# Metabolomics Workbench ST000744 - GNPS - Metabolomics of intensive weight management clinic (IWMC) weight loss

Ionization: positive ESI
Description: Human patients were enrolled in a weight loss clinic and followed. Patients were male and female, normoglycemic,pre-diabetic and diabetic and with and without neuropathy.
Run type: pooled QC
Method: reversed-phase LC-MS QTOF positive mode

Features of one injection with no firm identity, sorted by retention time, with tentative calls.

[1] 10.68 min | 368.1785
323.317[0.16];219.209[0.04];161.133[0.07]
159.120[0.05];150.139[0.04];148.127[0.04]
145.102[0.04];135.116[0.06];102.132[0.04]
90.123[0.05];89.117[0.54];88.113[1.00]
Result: Low-mass fragments fit 161.133 C12H17+, 135.116 C10H15+, 88.113 C5H14N+. No formula scored well. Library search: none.

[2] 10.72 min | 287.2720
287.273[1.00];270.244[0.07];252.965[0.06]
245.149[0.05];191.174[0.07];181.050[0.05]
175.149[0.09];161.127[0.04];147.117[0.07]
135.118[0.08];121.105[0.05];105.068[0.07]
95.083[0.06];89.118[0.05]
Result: Tentative composition C21H35+. This scan alone may not settle the call.

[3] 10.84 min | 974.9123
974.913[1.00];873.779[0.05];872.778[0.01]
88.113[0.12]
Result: Tentative composition C62H120NO6+.
Peak formulas, by exact mass: 872.778: C56H104O6+•; 974.913: C62H120NO6+ (precursor)

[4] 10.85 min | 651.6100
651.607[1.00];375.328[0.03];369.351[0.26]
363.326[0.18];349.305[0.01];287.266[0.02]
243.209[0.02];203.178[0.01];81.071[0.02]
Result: A weak lead: CE 18:1, C45H78O2, [M+H]+.
Peak formulas, by exact mass: 81.071: C6H9+; 243.209: C18H27+; 363.326: C24H43O2+; 369.351: C27H45+; 375.328: C25H43O2+; 651.607: C45H79O2+ (precursor)

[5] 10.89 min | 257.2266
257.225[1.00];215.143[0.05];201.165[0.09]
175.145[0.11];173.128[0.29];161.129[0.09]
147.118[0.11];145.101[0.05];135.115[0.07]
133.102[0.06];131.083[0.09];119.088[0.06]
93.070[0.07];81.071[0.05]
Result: Tentative composition C19H29+. The call may need more than this one scan.

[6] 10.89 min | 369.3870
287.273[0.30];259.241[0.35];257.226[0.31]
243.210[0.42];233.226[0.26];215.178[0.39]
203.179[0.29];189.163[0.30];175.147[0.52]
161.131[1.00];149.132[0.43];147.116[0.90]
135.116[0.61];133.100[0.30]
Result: No formula scored well. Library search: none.

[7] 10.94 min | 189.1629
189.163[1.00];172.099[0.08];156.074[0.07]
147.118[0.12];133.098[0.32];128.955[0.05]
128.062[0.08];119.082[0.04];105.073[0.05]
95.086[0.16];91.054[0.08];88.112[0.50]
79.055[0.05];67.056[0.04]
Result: Tentative composition C14H21+. The call may need more than this one scan.

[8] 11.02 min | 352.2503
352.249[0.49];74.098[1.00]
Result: Composition C20H34NO4+; not identified further. This scan alone may not settle the call.

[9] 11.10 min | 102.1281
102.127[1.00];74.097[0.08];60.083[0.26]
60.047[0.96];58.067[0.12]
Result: Tentative composition C6H16N+. Possibly formed in the source. Much of the strong signal is not assigned to this ion.

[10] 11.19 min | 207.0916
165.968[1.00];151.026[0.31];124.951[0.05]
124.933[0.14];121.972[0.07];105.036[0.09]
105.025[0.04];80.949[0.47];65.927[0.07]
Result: Probably not a sample metabolite as such: calcium adduct ion, CaC8H18NONa+.

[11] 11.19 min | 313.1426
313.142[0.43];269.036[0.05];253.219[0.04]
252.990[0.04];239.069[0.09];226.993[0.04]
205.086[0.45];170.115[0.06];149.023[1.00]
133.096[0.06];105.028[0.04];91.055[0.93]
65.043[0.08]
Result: Likely Benzyl butyl phthalate, CCCCOC(=O)c1ccccc1C(=O)OCc1ccccc1 or a close isomer (C19H20O4, [M+H]+). Class: Benzene and substituted derivatives.
Possible structures for C19H20O4 [M+H]+ (probability): 0.44 Benzyl butyl phthalate, CCCCOC(=O)c1ccccc1C(=O)OCc1ccccc1; 0.56 something else
Peak formulas, by exact mass: 91.055: C7H7+; 149.023: C8H5O3+ loss of C11H16O; 205.086: C12H13O3+ loss of C7H8O; 239.069: C15H11O3+ loss of C4H10O; 313.142: C19H21O4+ (precursor)

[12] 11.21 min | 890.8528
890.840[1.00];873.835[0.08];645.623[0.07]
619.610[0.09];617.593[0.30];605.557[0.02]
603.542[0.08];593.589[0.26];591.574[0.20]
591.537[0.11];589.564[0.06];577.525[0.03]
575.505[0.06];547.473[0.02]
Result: Composition C57H112NO5+; not identified further. This scan alone may not settle the call.

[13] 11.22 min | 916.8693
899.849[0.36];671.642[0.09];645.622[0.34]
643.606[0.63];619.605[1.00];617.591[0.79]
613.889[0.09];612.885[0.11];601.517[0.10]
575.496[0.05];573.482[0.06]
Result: Tentative composition C59H114NO5+.
Peak formulas, by exact mass: 617.591: C41H77O3+; 619.605: C41H79O3+; 643.606: C43H79O3+; 645.622: C43H81O3+; 899.849: C59H111O5+ loss of NH3

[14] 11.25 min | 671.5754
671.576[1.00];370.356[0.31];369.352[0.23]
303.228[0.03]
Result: A weak lead: CE 18:2, C45H76O2, [M+Na]+.
Peak formulas, by exact mass: 303.228: C18H32NaO2+; 671.576: C45H76NaO2+ (precursor)

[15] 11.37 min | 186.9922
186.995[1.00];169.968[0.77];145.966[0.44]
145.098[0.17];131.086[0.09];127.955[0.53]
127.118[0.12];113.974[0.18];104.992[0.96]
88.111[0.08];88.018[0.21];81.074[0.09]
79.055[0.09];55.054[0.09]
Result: No formula scored well. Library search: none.

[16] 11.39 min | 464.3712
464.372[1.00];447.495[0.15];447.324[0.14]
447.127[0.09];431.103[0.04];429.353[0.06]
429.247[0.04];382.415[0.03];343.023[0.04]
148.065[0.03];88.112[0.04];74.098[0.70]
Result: Tentative composition C28H50NO4+. This scan alone may not settle the call.
Peak formulas, by exact mass: 74.098: C4H12N+; 88.112: C5H14N+; 464.372: C28H50NO4+ (precursor)

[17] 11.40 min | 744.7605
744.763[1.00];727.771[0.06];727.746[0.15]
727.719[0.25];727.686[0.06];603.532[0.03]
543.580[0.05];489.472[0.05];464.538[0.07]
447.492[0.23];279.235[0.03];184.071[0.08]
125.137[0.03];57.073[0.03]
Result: Tentative composition C50H98NO2+. This scan alone may not settle the call.

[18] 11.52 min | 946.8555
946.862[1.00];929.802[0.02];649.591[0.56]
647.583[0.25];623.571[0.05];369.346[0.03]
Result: Tentative composition C63H112NO4+.
Peak formulas, by exact mass: 647.583: C41H77NO4+•; 649.591: C45H77O2+; 946.862: C63H112NO4+ (precursor)

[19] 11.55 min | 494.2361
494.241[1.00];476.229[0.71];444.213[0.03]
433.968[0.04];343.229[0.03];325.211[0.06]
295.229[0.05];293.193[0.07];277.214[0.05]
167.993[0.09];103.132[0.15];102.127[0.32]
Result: Tentative composition C26H40NO4S2+.
Peak formulas, by exact mass: 102.127: C6H16N+; 167.993: C7H6NS2+; 293.193: C18H29OS+; 476.229: C26H38NO3S2+ loss of H2O; 494.241: C26H40NO4S2+ (precursor)

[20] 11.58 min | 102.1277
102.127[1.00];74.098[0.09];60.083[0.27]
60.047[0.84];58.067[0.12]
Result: Tentative composition C6H16N+. Much of the strong signal is not assigned to this ion.

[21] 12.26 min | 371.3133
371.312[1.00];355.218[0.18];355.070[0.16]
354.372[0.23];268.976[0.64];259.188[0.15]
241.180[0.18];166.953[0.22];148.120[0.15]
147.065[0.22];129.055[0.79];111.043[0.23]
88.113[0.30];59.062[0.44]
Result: C22H43O4+; most likely C22H42O4 as [M+H]+. No structure assigned.
